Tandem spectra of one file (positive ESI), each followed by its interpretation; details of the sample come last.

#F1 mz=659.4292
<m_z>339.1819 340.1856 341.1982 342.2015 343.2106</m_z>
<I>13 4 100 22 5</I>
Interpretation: Ion formula probably C40H60NaO6+. This ion alone may not settle the call. Observed at 286 s.

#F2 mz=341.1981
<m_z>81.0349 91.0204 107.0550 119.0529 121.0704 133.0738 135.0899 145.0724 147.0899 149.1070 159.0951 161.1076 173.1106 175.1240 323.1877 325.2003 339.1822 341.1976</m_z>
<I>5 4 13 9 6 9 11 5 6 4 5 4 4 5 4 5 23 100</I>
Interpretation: Ion formula probably C18H29O6+. Possibly formed in the source. Observed at 288 s.

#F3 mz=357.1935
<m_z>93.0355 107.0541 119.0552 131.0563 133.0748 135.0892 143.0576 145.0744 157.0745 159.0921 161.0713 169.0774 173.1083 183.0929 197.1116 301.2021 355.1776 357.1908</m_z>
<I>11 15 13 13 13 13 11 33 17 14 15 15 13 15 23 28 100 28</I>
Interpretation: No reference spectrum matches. Formula: undetermined. Small ions: 159.0921 C10H11N2+. Observed at 289 s.

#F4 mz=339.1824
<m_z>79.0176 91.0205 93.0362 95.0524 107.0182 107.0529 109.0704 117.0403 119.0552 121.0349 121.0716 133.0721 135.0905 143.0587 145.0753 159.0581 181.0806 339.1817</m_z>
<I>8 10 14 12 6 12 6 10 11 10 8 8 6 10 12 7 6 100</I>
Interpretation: Ion formula probably C18H27O6+. Possibly formed in the source. Observed at 291 s.

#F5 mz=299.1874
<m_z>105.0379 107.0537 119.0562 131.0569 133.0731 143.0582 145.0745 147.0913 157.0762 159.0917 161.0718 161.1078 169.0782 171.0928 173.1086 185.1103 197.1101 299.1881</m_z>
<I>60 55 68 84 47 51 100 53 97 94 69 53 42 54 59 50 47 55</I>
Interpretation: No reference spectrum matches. Formula: undetermined. Small ions: 161.1078 C10H13N2+, 159.0917 C10H11N2+, 157.0762 C10H9N2+, 147.0913 C9H11N2+. Possible markers: 159.0917 (tryptophan immonium). Observed at 291 s.

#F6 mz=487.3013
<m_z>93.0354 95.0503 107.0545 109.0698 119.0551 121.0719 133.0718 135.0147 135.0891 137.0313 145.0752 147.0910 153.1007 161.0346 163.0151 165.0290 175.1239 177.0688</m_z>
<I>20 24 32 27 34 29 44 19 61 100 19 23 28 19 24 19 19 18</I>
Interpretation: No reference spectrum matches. Formula: undetermined. Small ions: 147.0910 C9H11N2+. Observed at 293 s.

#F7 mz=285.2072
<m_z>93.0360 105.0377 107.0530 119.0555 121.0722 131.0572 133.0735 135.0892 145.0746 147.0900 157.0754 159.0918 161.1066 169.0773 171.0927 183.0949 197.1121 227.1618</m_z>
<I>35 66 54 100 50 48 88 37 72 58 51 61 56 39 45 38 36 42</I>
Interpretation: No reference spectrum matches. Formula: undetermined. Small ions: 159.0918 C10H11N2+. Possible markers: 159.0918 (tryptophan immonium). Observed at 295 s.

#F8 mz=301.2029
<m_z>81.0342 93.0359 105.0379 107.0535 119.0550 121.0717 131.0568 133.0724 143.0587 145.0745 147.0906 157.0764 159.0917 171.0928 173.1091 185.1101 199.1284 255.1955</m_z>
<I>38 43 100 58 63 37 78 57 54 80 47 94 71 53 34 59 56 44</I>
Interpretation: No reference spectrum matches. Formula: undetermined. Small ions: 159.0917 C10H11N2+, 157.0764 C10H9N2+. Possible markers: 159.0917 (tryptophan immonium). Observed at 297 s.

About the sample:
Organism: Sarcophyton glaucum
Acquired on: maXis
Sample metadata: material: soft coral tissue, dried; method: C18 reverse phase, ESI positive, maXis; extract: dichloromethane-methanol (1:1); latitude and longitude as deposited: 7.18 N, 134.36 E; genotype: clade F
Study: Sarcophyton coral samples from Palau
Keywords: coral
